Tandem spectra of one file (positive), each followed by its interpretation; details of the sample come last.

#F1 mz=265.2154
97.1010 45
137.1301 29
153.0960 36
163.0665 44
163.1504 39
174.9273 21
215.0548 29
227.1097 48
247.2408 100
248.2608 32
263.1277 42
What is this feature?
Ion formula probably C15H30NaO2+. Another ion of the same compound would help confirm this. Much of the strong signal is not assigned to this ion. Observed at 8.0 min.

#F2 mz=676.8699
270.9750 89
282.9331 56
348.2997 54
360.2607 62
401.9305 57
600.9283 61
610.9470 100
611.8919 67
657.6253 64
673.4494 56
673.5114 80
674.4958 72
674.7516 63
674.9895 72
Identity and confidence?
Reads as inorganic or metal-containing ion. (p = 0.65). Observed at 9.9 min.

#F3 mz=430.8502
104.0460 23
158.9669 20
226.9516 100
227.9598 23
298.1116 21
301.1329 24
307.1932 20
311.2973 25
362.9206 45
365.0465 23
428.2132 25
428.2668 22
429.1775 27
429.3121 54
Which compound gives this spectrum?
Reads as inorganic or metal-containing ion. This scan alone may not settle the call. (p = 0.76). Observed at 9.9 min.

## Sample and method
Species: Homo sapiens
Mass spectrometer: maXis
Sample: extract: ethanol-water (1:1); material: skin swab; method: electrospray ionization (positive), C18 reverse phase, maXis Impact; clinical group: healthy
Data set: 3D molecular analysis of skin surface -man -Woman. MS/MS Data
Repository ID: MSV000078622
